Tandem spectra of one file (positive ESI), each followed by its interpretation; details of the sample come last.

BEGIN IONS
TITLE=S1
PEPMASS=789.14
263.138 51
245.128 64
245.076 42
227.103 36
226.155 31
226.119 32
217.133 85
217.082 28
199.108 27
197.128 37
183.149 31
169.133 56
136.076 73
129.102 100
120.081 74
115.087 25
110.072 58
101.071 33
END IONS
Low-mass fragments fit 169.133 C9H17N2O+, 136.076 C8H10NO+, 129.102 C6H13N2O+, 120.081 C8H10N+, 115.087 C5H11N2O+, 101.071 C4H9N2O+. Often a marker: 136.076 (tyrosine immonium), 120.081 (phenylalanine immonium); isomers are possible. Formula: undetermined. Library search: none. Retention time: 213 s.

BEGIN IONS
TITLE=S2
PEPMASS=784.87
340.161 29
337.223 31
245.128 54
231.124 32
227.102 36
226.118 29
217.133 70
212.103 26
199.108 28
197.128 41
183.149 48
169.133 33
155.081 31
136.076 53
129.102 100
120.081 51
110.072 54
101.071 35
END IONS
Low-mass fragments fit 155.081 C7H11N2O2+, 136.076 C8H10NO+, 129.102 C6H13N2O+, 120.081 C8H10N+, 101.071 C4H9N2O+. Often a marker: 136.076 (tyrosine immonium), 120.081 (phenylalanine immonium); isomers are possible. Formula: undetermined. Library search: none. Retention time: 216 s.

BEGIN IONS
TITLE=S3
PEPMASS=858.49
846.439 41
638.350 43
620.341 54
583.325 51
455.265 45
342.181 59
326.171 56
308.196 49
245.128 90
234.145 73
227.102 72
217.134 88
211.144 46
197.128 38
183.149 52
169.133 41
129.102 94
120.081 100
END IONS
Low-mass fragments fit 169.133 C9H17N2O+, 129.102 C6H13N2O+, 120.081 C8H10N+. Often a marker: 120.081 (phenylalanine immonium); isomers are possible. Formula: undetermined. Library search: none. Retention time: 214 s.

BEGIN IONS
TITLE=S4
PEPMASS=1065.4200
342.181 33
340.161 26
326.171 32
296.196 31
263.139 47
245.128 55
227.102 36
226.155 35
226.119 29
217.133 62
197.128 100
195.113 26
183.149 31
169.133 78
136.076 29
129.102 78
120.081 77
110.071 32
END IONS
Low-mass fragments fit 169.133 C9H17N2O+, 136.076 C8H10NO+, 129.102 C6H13N2O+, 120.081 C8H10N+, 110.071 C5H8N3+. Often a marker: 136.076 (tyrosine immonium), 120.081 (phenylalanine immonium), 110.071 (histidine immonium); isomers are possible. Formula: undetermined. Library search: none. Retention time: 215 s.

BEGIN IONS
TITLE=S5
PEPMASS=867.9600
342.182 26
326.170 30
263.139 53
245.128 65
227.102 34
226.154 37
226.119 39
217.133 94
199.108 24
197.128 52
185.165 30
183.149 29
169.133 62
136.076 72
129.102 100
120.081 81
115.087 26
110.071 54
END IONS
Low-mass fragments fit 169.133 C9H17N2O+, 136.076 C8H10NO+, 129.102 C6H13N2O+, 120.081 C8H10N+, 115.087 C5H11N2O+. Often a marker: 136.076 (tyrosine immonium), 120.081 (phenylalanine immonium); isomers are possible. Formula: undetermined. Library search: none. Retention time: 213 s.

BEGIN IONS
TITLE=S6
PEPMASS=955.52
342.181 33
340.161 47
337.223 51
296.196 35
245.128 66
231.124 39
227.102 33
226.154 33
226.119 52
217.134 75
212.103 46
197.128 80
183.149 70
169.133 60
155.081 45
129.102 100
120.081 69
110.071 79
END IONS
Low-mass fragments fit 169.133 C9H17N2O+, 155.081 C7H11N2O2+, 129.102 C6H13N2O+, 120.081 C8H10N+, 110.071 C5H8N3+. Often a marker: 120.081 (phenylalanine immonium), 110.071 (histidine immonium); isomers are possible. Formula: undetermined. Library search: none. Retention time: 216 s.

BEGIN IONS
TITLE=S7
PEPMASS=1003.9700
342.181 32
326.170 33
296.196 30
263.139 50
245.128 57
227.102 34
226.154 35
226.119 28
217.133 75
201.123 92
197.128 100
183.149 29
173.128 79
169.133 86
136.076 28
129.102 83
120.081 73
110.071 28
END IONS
Low-mass fragments fit 173.128 C8H17N2O2+, 169.133 C9H17N2O+, 136.076 C8H10NO+, 129.102 C6H13N2O+, 120.081 C8H10N+. Often a marker: 136.076 (tyrosine immonium), 120.081 (phenylalanine immonium); isomers are possible. Formula: undetermined. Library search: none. Retention time: 214 s.

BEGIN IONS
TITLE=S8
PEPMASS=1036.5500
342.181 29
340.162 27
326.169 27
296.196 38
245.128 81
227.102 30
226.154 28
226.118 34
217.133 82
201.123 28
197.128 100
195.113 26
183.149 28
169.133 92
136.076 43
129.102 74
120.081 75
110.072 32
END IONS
Low-mass fragments fit 169.133 C9H17N2O+, 136.076 C8H10NO+, 129.102 C6H13N2O+, 120.081 C8H10N+. Often a marker: 136.076 (tyrosine immonium), 120.081 (phenylalanine immonium); isomers are possible. Formula: undetermined. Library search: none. Retention time: 214 s.

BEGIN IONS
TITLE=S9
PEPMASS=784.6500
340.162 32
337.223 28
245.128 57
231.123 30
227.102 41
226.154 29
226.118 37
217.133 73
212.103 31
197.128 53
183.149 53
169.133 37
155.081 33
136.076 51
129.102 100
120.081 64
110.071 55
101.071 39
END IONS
Low-mass fragments fit 169.133 C9H17N2O+, 155.081 C7H11N2O2+, 136.076 C8H10NO+, 129.102 C6H13N2O+, 120.081 C8H10N+, 101.071 C4H9N2O+. Often a marker: 136.076 (tyrosine immonium), 120.081 (phenylalanine immonium); isomers are possible. Formula: undetermined. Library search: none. Retention time: 216 s.

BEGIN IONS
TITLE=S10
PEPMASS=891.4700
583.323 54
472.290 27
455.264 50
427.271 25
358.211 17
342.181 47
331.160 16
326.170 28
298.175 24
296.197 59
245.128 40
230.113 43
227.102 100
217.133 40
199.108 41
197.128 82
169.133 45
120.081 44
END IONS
Low-mass fragments fit 169.133 C9H17N2O+, 120.081 C8H10N+. Often a marker: 120.081 (phenylalanine immonium); isomers are possible. Formula: undetermined. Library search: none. Retention time: 214 s.

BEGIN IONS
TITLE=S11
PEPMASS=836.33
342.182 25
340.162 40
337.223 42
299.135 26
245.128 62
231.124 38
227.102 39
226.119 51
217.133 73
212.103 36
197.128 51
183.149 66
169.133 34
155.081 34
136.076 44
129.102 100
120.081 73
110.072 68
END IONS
Low-mass fragments fit 169.133 C9H17N2O+, 155.081 C7H11N2O2+, 136.076 C8H10NO+, 129.102 C6H13N2O+, 120.081 C8H10N+. Often a marker: 136.076 (tyrosine immonium), 120.081 (phenylalanine immonium); isomers are possible. Formula: undetermined. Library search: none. Retention time: 216 s.

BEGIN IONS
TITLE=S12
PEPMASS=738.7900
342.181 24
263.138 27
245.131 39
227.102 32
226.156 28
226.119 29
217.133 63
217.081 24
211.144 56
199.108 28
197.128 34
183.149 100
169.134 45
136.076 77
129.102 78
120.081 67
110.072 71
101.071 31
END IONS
Low-mass fragments fit 169.134 C9H17N2O+, 136.076 C8H10NO+, 129.102 C6H13N2O+, 120.081 C8H10N+, 101.071 C4H9N2O+. Often a marker: 136.076 (tyrosine immonium), 120.081 (phenylalanine immonium); isomers are possible. Formula: undetermined. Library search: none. Retention time: 215 s.

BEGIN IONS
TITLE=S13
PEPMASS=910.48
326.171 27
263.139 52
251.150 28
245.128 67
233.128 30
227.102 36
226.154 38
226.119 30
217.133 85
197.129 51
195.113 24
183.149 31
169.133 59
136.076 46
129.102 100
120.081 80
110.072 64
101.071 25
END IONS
Low-mass fragments fit 169.133 C9H17N2O+, 136.076 C8H10NO+, 129.102 C6H13N2O+, 120.081 C8H10N+, 101.071 C4H9N2O+. Often a marker: 136.076 (tyrosine immonium), 120.081 (phenylalanine immonium); isomers are possible. Formula: undetermined. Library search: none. Retention time: 213 s.

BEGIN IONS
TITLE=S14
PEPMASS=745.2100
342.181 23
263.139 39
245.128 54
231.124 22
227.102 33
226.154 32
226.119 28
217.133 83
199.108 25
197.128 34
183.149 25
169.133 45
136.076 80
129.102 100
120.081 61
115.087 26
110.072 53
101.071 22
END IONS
Low-mass fragments fit 169.133 C9H17N2O+, 136.076 C8H10NO+, 129.102 C6H13N2O+, 120.081 C8H10N+, 115.087 C5H11N2O+, 101.071 C4H9N2O+. Often a marker: 136.076 (tyrosine immonium), 120.081 (phenylalanine immonium); isomers are possible. Formula: undetermined. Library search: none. Retention time: 213 s.

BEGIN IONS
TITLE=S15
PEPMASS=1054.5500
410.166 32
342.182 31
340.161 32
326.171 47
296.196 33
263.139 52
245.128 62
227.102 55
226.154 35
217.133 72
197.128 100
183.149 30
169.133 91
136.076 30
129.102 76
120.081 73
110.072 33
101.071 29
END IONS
Low-mass fragments fit 136.076 C8H10NO+, 129.102 C6H13N2O+, 120.081 C8H10N+, 101.071 C4H9N2O+. Often a marker: 136.076 (tyrosine immonium), 120.081 (phenylalanine immonium); isomers are possible. Formula: undetermined. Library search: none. Retention time: 214 s.

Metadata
Organisms in the study include: Homo sapiens, Felis catus
Mass spectrometer: qExactive
Extract: 70% methanol swab extract
Method: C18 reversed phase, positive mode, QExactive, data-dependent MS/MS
Study: Fermentation Festival Samples GNPS
Repository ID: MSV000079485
